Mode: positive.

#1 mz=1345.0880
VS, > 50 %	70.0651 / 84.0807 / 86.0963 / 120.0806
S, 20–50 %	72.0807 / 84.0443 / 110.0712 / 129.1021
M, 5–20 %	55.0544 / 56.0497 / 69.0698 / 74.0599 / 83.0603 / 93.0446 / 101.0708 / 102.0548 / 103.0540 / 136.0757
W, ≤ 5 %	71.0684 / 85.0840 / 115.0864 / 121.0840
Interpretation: By mass alone: 136.0757 C8H10NO+, 129.1021 C6H13N2O+, 120.0806 C8H10N+, 110.0712 C5H8N3+, 103.0540 C8H7+, 102.0548 C4H8NO2+, 101.0708 C4H9N2O+, 93.0446 C5H5N2+, 86.0963 C5H12N+, 84.0807 C5H10N+, 84.0443 C4H6NO+, 83.0603 C4H7N2+, 74.0599 C3H8NO+, 72.0807 C4H10N+, 70.0651 C4H8N+, 69.0698 C5H9+, 56.0497 C3H6N+, 55.0544 C4H7+. Possible markers: 136.0757 (tyrosine immonium), 120.0806 (phenylalanine immonium), 110.0712 (histidine immonium). tR 5.0 min.

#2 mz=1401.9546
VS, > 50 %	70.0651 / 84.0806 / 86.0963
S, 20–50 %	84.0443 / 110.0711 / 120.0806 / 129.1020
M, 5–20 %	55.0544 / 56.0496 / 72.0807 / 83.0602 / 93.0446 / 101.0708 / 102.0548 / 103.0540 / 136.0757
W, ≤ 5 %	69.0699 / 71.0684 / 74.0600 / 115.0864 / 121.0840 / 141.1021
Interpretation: By mass alone: 136.0757 C8H10NO+, 129.1020 C6H13N2O+, 120.0806 C8H10N+, 110.0711 C5H8N3+, 103.0540 C8H7+, 102.0548 C4H8NO2+, 101.0708 C4H9N2O+, 93.0446 C5H5N2+, 86.0963 C5H12N+, 84.0806 C5H10N+, 84.0443 C4H6NO+, 83.0602 C4H7N2+, 72.0807 C4H10N+, 70.0651 C4H8N+, 56.0496 C3H6N+, 55.0544 C4H7+. Possible markers: 136.0757 (tyrosine immonium), 120.0806 (phenylalanine immonium), 110.0711 (histidine immonium). tR 5.0 min.

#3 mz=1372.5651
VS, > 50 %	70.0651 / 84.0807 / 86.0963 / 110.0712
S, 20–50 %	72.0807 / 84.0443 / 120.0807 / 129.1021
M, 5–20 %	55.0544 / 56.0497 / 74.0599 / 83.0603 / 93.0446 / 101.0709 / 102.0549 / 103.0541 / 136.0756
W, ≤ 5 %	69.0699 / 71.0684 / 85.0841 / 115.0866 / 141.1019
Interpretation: By mass alone: 136.0756 C8H10NO+, 129.1021 C6H13N2O+, 120.0807 C8H10N+, 110.0712 C5H8N3+, 103.0541 C8H7+, 102.0549 C4H8NO2+, 101.0709 C4H9N2O+, 93.0446 C5H5N2+, 86.0963 C5H12N+, 84.0807 C5H10N+, 84.0443 C4H6NO+, 83.0603 C4H7N2+, 74.0599 C3H8NO+, 72.0807 C4H10N+, 70.0651 C4H8N+, 56.0497 C3H6N+, 55.0544 C4H7+. Possible markers: 136.0756 (tyrosine immonium), 120.0807 (phenylalanine immonium), 110.0712 (histidine immonium). tR 5.0 min.

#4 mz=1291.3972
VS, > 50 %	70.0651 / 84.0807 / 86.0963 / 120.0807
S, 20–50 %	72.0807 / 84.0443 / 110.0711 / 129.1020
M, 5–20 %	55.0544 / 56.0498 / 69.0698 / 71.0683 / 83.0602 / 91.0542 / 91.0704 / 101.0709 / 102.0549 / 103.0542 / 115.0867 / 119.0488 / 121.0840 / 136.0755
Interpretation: By mass alone: 136.0755 C8H10NO+, 129.1020 C6H13N2O+, 120.0807 C8H10N+, 115.0867 C5H11N2O+, 110.0711 C5H8N3+, 103.0542 C8H7+, 102.0549 C4H8NO2+, 101.0709 C4H9N2O+, 91.0542 C7H7+, 86.0963 C5H12N+, 84.0807 C5H10N+, 84.0443 C4H6NO+, 83.0602 C4H7N2+, 72.0807 C4H10N+, 70.0651 C4H8N+, 69.0698 C5H9+, 56.0498 C3H6N+, 55.0544 C4H7+. Possible markers: 136.0755 (tyrosine immonium), 120.0807 (phenylalanine immonium), 110.0711 (histidine immonium). tR 5.0 min.

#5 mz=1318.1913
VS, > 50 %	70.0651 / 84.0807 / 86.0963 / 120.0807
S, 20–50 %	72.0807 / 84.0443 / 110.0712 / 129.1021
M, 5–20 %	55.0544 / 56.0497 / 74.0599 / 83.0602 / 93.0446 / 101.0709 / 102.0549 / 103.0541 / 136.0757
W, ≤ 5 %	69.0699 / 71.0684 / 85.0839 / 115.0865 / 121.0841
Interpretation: By mass alone: 136.0757 C8H10NO+, 129.1021 C6H13N2O+, 120.0807 C8H10N+, 110.0712 C5H8N3+, 103.0541 C8H7+, 102.0549 C4H8NO2+, 101.0709 C4H9N2O+, 93.0446 C5H5N2+, 86.0963 C5H12N+, 84.0807 C5H10N+, 84.0443 C4H6NO+, 83.0602 C4H7N2+, 74.0599 C3H8NO+, 72.0807 C4H10N+, 70.0651 C4H8N+, 56.0497 C3H6N+, 55.0544 C4H7+. Possible markers: 136.0757 (tyrosine immonium), 120.0807 (phenylalanine immonium), 110.0712 (histidine immonium). tR 5.0 min.

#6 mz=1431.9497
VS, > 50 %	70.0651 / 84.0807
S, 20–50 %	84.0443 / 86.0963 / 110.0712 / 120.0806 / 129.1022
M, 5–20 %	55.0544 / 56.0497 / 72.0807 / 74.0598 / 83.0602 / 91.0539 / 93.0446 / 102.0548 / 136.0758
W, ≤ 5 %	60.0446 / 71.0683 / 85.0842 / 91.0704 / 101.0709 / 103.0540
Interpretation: By mass alone: 136.0758 C8H10NO+, 129.1022 C6H13N2O+, 120.0806 C8H10N+, 110.0712 C5H8N3+, 102.0548 C4H8NO2+, 93.0446 C5H5N2+, 91.0539 C7H7+, 86.0963 C5H12N+, 84.0807 C5H10N+, 84.0443 C4H6NO+, 83.0602 C4H7N2+, 74.0598 C3H8NO+, 72.0807 C4H10N+, 70.0651 C4H8N+, 56.0497 C3H6N+, 55.0544 C4H7+. Possible markers: 120.0806 (phenylalanine immonium), 110.0712 (histidine immonium), 86.0963 (leucine or isoleucine immonium). tR 5.0 min.

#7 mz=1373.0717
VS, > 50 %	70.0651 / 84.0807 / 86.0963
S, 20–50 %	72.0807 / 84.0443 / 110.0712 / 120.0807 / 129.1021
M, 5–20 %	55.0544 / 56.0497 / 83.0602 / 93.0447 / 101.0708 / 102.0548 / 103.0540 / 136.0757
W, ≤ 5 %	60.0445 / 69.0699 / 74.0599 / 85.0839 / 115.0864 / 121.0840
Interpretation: By mass alone: 136.0757 C8H10NO+, 129.1021 C6H13N2O+, 120.0807 C8H10N+, 110.0712 C5H8N3+, 103.0540 C8H7+, 102.0548 C4H8NO2+, 101.0708 C4H9N2O+, 93.0447 C5H5N2+, 86.0963 C5H12N+, 84.0807 C5H10N+, 84.0443 C4H6NO+, 83.0602 C4H7N2+, 72.0807 C4H10N+, 70.0651 C4H8N+, 56.0497 C3H6N+, 55.0544 C4H7+. Possible markers: 136.0757 (tyrosine immonium), 120.0807 (phenylalanine immonium), 110.0712 (histidine immonium). tR 5.0 min.

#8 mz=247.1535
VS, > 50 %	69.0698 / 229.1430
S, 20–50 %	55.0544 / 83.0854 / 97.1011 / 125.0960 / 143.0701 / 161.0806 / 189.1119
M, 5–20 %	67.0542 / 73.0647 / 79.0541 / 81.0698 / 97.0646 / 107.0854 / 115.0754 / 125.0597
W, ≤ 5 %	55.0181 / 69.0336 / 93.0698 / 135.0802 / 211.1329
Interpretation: Tentatively 9-(3-hydroxypropoxy)-9-oxononanoic acid, O=C(O)CCCCCCCC(=O)OCCCO (C12H22O5, [M+H]+). (p = 0.56). tR 5.0 min.
Peaks: 229.1430: C12H21O4+ loss of H2O; 189.1119: C9H17O4+ loss of C3H6O; 161.0806: C7H13O4+ loss of C5H10O; 143.0701: C7H11O3+; 135.0802: C9H11O+; 125.0960: C8H13O+; 125.0597: C7H9O2+; 115.0754: C6H11O2+; 107.0854: C8H11+; 97.1011: C7H13+; 97.0646: C6H9O+; 83.0854: C6H11+; 81.0698: C6H9+; 79.0541: C6H7+; 73.0647: C4H9O+; 69.0698: C5H9+; 69.0336: C4H5O+; 67.0542: C5H7+; 55.0544: C4H7+
Candidates for C12H22O5 [M+H]+, with the chance of each: 9-(3-hydroxypropoxy)-9-oxononanoic acid, O=C(O)CCCCCCCC(=O)OCCCO (0.56); 7-(5-hydroxypentoxy)-7-oxoheptanoic acid, O=C(O)CCCCCC(=O)OCCCCCO (0.08); 9-(2-hydroxypropoxy)-9-oxononanoic acid, CC(O)COC(=O)CCCCCCCC(=O)O (0.04); not listed (0.32)

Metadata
Organism: Mus musculus
Acquired on: Q Exactive
Material: blood serum
Extract: 70% methanol
Dataset: BAAT knockout mouse metabolome
